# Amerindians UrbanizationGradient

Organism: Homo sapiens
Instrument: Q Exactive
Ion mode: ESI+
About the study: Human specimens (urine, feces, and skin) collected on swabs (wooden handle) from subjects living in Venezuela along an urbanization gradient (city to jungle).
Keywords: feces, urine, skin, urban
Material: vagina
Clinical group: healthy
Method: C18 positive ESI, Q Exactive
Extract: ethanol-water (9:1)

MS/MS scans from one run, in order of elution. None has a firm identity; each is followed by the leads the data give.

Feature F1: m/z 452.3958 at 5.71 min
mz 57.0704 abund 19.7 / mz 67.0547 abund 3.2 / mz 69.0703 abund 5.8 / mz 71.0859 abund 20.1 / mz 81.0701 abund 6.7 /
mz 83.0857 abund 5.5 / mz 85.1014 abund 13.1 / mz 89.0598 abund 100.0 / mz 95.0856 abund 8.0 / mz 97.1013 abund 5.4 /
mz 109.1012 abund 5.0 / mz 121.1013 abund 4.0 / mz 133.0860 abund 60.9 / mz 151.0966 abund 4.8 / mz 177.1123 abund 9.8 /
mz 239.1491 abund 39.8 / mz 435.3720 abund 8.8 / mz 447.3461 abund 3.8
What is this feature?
[M+NH4]+ of C24H50O6; a weak lead is CCCCCCCCCCCCCCOCCOCCOCCOCCOCCO or something close to it.
Peak formulas, by exact mass: m/z 239.1491 C10H23O6+; m/z 151.0966 C6H15O4+; m/z 109.1012 C8H13+; m/z 97.1013 C7H13+; m/z 95.0856 C7H11+; m/z 85.1014 C6H13+; m/z 83.0857 C6H11+; m/z 81.0701 C6H9+; m/z 71.0859 C5H11+; m/z 69.0703 C5H9+; m/z 57.0704 C4H9+
Chance of each structure for C24H50O6 [M+NH4]+: CCCCCCCCCCCCCCOCCOCCOCCOCCOCCO (0.54); other (0.46)

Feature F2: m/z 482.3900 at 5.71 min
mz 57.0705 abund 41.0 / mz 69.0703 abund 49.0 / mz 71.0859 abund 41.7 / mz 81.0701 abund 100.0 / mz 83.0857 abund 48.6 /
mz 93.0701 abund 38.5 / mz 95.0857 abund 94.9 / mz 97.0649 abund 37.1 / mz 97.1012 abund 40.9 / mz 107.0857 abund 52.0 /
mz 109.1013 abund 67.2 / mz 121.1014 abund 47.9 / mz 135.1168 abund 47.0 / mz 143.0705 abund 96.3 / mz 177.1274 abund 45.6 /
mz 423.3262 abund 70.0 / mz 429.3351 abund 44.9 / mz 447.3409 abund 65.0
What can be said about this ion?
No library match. No formula scored well. Fragments with one fitting formula: 135.1168 C10H15+, 109.1013 C8H13+, 107.0857 C8H11+, 97.1012 C7H13+, 95.0857 C7H11+, 93.0701 C7H9+, 83.0857 C6H11+, 81.0701 C6H9+, 71.0859 C5H11+, 69.0703 C5H9+, 57.0705 C4H9+.

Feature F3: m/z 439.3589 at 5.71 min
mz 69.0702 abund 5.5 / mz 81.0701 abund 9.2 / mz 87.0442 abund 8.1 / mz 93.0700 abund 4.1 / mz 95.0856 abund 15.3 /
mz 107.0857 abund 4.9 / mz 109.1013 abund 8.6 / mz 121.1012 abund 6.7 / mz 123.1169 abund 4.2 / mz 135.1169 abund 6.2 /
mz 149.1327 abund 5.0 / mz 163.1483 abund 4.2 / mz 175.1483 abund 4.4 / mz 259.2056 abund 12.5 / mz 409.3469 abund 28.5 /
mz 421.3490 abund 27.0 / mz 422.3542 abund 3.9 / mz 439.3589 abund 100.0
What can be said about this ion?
Tentative composition C30H47O2+. A better scan would help confirm this.
Peak formulas, by exact mass: m/z 439.3589 C30H47O2+ precursor; m/z 421.3490 C30H45O+ (loss of H2O); m/z 409.3469 C29H45O+ (loss of CH2O); m/z 259.2056 C18H27O+ (loss of C12H20O); m/z 175.1483 C13H19+; m/z 163.1483 C12H19+; m/z 149.1327 C11H17+; m/z 135.1169 C10H15+; m/z 123.1169 C9H15+; m/z 109.1013 C8H13+; m/z 107.0857 C8H11+; m/z 95.0856 C7H11+; m/z 93.0700 C7H9+; m/z 87.0442 C4H7O2+; m/z 81.0701 C6H9+; m/z 69.0702 C5H9+

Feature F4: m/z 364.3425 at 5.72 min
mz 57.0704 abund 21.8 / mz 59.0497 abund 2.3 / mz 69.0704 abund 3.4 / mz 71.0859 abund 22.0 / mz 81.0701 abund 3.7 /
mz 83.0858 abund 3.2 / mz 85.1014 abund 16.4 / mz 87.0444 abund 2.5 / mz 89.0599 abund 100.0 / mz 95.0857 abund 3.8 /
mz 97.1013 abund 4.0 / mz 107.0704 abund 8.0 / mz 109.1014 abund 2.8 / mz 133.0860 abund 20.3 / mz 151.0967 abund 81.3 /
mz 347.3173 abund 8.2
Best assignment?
[M+NH4]+ of C20H42O4; a weak lead is 2-[2-(2-tetradecoxyethoxy)ethoxy]ethanol, CCCCCCCCCCCCCCOCCOCCOCCO or something close to it.
Peak formulas, by exact mass: m/z 347.3173 C20H43O4+ (loss of NH3); m/z 151.0967 C6H15O4+; m/z 107.0704 C4H11O3+; m/z 85.1014 C6H13+; m/z 71.0859 C5H11+; m/z 57.0704 C4H9+
Chance of each structure for C20H42O4 [M+NH4]+: 2-[2-(2-tetradecoxyethoxy)ethoxy]ethanol, CCCCCCCCCCCCCCOCCOCCOCCO (0.59); other (0.41)

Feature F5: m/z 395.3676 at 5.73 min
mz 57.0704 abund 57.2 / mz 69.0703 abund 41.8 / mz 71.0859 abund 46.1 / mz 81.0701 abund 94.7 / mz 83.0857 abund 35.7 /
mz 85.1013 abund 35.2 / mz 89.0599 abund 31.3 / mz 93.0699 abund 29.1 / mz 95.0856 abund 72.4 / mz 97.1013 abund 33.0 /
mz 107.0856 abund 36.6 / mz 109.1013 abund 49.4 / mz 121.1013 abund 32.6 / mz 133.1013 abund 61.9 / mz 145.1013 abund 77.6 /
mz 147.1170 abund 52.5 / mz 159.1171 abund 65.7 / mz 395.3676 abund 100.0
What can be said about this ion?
Ion C29H47+, likely [M+H-2H2O]+ of C29H50O2; structure open.
Peak formulas, by exact mass: m/z 395.3676 C29H47+ precursor; m/z 159.1171 C12H15+; m/z 147.1170 C11H15+; m/z 145.1013 C11H13+; m/z 109.1013 C8H13+; m/z 107.0856 C8H11+; m/z 97.1013 C7H13+; m/z 95.0856 C7H11+; m/z 93.0699 C7H9+; m/z 85.1013 C6H13+; m/z 83.0857 C6H11+; m/z 81.0701 C6H9+; m/z 71.0859 C5H11+; m/z 69.0703 C5H9+; m/z 57.0704 C4H9+

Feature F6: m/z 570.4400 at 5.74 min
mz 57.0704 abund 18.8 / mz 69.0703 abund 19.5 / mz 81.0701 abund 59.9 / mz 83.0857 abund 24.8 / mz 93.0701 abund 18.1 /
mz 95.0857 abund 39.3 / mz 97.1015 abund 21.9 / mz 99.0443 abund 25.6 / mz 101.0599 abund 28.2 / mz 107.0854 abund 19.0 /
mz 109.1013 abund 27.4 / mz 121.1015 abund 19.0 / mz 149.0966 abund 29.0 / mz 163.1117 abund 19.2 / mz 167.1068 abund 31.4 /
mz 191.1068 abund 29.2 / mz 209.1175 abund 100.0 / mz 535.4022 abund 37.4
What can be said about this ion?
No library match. No formula scored well. Mass differences fit H2O + NH3 to 535.4022. Fragments with one fitting formula: 149.0966 C10H13O+, 109.1013 C8H13+, 107.0854 C8H11+, 97.1015 C7H13+, 95.0857 C7H11+, 93.0701 C7H9+, 83.0857 C6H11+, 81.0701 C6H9+, 69.0703 C5H9+, 57.0704 C4H9+.

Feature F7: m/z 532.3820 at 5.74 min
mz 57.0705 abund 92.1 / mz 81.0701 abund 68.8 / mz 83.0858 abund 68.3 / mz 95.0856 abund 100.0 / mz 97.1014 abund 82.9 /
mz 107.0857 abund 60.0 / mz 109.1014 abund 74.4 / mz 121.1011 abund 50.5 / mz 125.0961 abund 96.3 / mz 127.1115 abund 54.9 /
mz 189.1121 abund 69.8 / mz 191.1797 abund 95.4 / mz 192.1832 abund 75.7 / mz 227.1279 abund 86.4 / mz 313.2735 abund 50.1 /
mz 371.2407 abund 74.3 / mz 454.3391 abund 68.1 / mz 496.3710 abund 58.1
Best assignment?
Tentative composition C28H54NO8+. A better scan would help confirm this.
Peak formulas, by exact mass: m/z 454.3391 C22H48NO8+ (loss of C6H6); m/z 313.2735 C19H37O3+; m/z 227.1279 C12H19O4+; m/z 191.1797 C14H23+; m/z 189.1121 C9H17O4+; m/z 127.1115 C8H15O+; m/z 109.1014 C8H13+; m/z 107.0857 C8H11+; m/z 97.1014 C7H13+; m/z 95.0856 C7H11+; m/z 83.0858 C6H11+; m/z 81.0701 C6H9+; m/z 57.0705 C4H9+

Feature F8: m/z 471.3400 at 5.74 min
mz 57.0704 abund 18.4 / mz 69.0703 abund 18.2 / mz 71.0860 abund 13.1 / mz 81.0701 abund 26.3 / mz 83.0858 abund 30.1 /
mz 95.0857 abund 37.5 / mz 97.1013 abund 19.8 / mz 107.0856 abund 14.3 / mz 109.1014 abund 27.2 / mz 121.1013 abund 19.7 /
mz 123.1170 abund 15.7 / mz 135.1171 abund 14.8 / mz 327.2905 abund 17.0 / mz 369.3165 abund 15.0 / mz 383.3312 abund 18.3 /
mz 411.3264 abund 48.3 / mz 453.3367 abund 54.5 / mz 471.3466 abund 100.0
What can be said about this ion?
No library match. No formula scored well. Fragments with one fitting formula: 135.1171 C10H15+, 123.1170 C9H15+, 109.1014 C8H13+, 107.0856 C8H11+, 97.1013 C7H13+, 95.0857 C7H11+, 83.0858 C6H11+, 81.0701 C6H9+, 71.0860 C5H11+, 69.0703 C5H9+, 57.0704 C4H9+.

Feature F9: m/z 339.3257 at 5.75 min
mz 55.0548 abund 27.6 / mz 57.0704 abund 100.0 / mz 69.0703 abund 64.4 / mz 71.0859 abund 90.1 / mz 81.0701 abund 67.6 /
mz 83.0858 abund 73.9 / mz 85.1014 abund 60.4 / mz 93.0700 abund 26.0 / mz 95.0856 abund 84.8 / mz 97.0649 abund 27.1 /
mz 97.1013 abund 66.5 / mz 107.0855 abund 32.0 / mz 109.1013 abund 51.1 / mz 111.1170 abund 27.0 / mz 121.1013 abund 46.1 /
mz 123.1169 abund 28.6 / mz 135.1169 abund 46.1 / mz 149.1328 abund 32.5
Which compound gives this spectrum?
[M+H-H2O]+ of C22H44O3; a weak lead is 8-hydroxydocosanoic acid, CCCCCCCCCCCCCCC(O)CCCCCCC(=O)O or something close to it. Class: Fatty Acyls.
Peak formulas, by exact mass: m/z 149.1328 C11H17+ (loss of C11H26O2); m/z 135.1169 C10H15+; m/z 123.1169 C9H15+; m/z 111.1170 C8H15+; m/z 109.1013 C8H13+; m/z 107.0855 C8H11+; m/z 97.1013 C7H13+; m/z 97.0649 C6H9O+; m/z 95.0856 C7H11+; m/z 93.0700 C7H9+; m/z 85.1014 C6H13+; m/z 83.0858 C6H11+; m/z 81.0701 C6H9+; m/z 71.0859 C5H11+; m/z 69.0703 C5H9+; m/z 57.0704 C4H9+; m/z 55.0548 C4H7+

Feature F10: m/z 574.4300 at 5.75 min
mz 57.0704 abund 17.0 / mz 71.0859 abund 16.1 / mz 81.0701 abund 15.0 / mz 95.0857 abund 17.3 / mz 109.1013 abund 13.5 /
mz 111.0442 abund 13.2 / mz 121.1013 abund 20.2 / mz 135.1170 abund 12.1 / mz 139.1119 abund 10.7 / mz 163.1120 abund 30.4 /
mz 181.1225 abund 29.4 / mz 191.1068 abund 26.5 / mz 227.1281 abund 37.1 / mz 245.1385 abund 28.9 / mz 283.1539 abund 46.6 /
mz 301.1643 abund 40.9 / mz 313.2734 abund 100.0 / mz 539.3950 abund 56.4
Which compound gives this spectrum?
Tentative composition C31H60NO8+.
Peak formulas, by exact mass: m/z 539.3950 C31H55O7+ (loss of H2O + NH3); m/z 313.2734 C19H37O3+; m/z 301.1643 C15H25O6+; m/z 283.1539 C15H23O5+; m/z 245.1385 C12H21O5+; m/z 227.1281 C12H19O4+; m/z 191.1068 C12H15O2+; m/z 181.1225 C11H17O2+; m/z 163.1120 C11H15O+; m/z 139.1119 C9H15O+; m/z 135.1170 C10H15+; m/z 111.0442 C6H7O2+; m/z 109.1013 C8H13+; m/z 95.0857 C7H11+; m/z 81.0701 C6H9+; m/z 71.0859 C5H11+; m/z 57.0704 C4H9+

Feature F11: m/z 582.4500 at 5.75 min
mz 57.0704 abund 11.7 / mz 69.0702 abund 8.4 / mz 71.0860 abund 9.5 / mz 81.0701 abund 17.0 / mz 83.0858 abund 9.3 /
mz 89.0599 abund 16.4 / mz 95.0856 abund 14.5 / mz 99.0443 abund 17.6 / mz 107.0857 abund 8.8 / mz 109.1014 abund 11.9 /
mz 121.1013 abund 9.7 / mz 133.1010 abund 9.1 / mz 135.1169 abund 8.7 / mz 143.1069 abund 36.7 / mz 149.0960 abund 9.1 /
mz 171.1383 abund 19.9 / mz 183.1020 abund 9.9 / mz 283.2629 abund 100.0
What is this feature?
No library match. Tentative formulas, best first: C37H60NO4+, score 0.38; C30H65NO7P+, score 0.22. Fragments with one fitting formula: 135.1169 C10H15+, 109.1014 C8H13+, 107.0857 C8H11+, 95.0856 C7H11+, 89.0599 C4H9O2+, 83.0858 C6H11+, 81.0701 C6H9+, 71.0860 C5H11+, 69.0702 C5H9+, 57.0704 C4H9+. Commonly read as 89.0599 (polyethylene glycol unit), though other structures fit.

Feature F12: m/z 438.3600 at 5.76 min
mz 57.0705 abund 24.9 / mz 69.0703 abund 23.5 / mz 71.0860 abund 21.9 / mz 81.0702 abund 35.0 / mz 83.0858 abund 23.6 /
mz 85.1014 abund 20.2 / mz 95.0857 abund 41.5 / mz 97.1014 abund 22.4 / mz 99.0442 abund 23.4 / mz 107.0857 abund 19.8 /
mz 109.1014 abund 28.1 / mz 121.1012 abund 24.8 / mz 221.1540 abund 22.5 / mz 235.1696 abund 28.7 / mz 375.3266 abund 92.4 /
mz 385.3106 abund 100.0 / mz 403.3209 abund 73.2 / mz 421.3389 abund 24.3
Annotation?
Ion C26H48NO4+, likely [M+NH4]+ of C26H44O4; structure open. A better scan would help confirm this.
Peak formulas, by exact mass: m/z 403.3209 C26H43O3+ (loss of H2O + NH3); m/z 385.3106 C26H41O2+ (loss of 2 H2O + NH3); m/z 375.3266 C25H43O2+ (loss of CH5NO2); m/z 235.1696 C15H23O2+; m/z 221.1540 C14H21O2+; m/z 109.1014 C8H13+; m/z 107.0857 C8H11+; m/z 99.0442 C5H7O2+; m/z 97.1014 C7H13+; m/z 95.0857 C7H11+; m/z 85.1014 C6H13+; m/z 83.0858 C6H11+; m/z 81.0702 C6H9+; m/z 71.0860 C5H11+; m/z 69.0703 C5H9+; m/z 57.0705 C4H9+

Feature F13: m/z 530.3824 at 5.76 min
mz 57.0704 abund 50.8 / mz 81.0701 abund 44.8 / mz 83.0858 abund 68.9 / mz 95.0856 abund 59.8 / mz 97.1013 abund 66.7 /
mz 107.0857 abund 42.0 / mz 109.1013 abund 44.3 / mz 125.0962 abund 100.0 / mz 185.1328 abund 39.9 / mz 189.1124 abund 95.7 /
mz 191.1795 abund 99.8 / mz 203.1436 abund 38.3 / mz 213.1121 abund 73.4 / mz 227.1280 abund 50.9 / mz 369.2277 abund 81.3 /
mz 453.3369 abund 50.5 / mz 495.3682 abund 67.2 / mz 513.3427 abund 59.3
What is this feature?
Composition C32H52NO5+; not identified further. A better scan would help confirm this.
Peak formulas, by exact mass: m/z 495.3682 C32H49NO3+•; m/z 453.3369 C30H45O3+ (loss of C2H7NO2); m/z 227.1280 C12H19O4+; m/z 213.1121 C11H17O4+; m/z 203.1436 C14H19O+; m/z 191.1795 C14H23+; m/z 189.1124 C9H17O4+; m/z 185.1328 C14H17+; m/z 109.1013 C8H13+; m/z 107.0857 C8H11+; m/z 97.1013 C7H13+; m/z 95.0856 C7H11+; m/z 83.0858 C6H11+; m/z 81.0701 C6H9+; m/z 57.0704 C4H9+

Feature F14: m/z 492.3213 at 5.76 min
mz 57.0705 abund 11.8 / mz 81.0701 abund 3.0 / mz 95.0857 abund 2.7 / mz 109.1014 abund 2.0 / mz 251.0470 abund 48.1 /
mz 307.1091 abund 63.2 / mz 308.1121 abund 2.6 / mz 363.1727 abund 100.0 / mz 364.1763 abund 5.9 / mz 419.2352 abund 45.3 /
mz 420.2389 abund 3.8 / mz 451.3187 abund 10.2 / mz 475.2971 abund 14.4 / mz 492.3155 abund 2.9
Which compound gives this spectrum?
[M+NH4]+ of C28H43O4P; best candidate, uncertain: bis(2,4-ditert-butylphenyl) hydrogen phosphate, CC(C)(C)c1ccc(OP(=O)(O)Oc2ccc(C(C)(C)C)cc2C(C)(C)C)c(C(C)(C)C)c1.
Peak formulas, by exact mass: m/z 475.2971 C28H44O4P+ (loss of NH3); m/z 451.3187 C26H46NO3P+•; m/z 419.2352 C24H36O4P+ (loss of C4H11N); m/z 363.1727 C20H28O4P+ (loss of C8H19N); m/z 307.1091 C16H20O4P+ (loss of C12H27N); m/z 251.0470 C12H12O4P+; m/z 57.0705 C4H9+
Chance of each structure for C28H43O4P [M+NH4]+: bis(2,4-ditert-butylphenyl) hydrogen phosphate, CC(C)(C)c1ccc(OP(=O)(O)Oc2ccc(C(C)(C)C)cc2C(C)(C)C)c(C(C)(C)C)c1 (0.64); bis(2,6-ditert-butylphenyl) hydrogen phosphate, CC(C)(C)c1cccc(C(C)(C)C)c1OP(=O)(O)Oc1c(C(C)(C)C)cccc1C(C)(C)C (0.04); bis(3,5-ditert-butylphenyl) hydrogen phosphate, CC(C)(C)c1cc(OP(=O)(O)Oc2cc(C(C)(C)C)cc(C(C)(C)C)c2)cc(C(C)(C)C)c1 (0.03); other (0.29)

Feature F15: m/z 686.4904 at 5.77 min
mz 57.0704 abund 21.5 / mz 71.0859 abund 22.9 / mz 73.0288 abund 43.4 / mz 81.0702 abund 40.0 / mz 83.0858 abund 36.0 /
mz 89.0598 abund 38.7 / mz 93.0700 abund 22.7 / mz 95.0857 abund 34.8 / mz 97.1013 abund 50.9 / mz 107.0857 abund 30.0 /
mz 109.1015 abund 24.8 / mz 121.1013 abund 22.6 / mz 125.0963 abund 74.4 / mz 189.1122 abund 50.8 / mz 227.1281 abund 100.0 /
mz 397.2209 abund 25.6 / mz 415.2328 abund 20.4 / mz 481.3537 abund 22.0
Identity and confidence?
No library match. No formula scored well. Fragments with one fitting formula: 109.1015 C8H13+, 107.0857 C8H11+, 97.1013 C7H13+, 95.0857 C7H11+, 93.0700 C7H9+, 89.0598 C4H9O2+, 83.0858 C6H11+, 81.0702 C6H9+, 73.0288 C3H5O2+, 71.0859 C5H11+, 57.0704 C4H9+. Commonly read as 89.0598 (polyethylene glycol unit), though other structures fit.
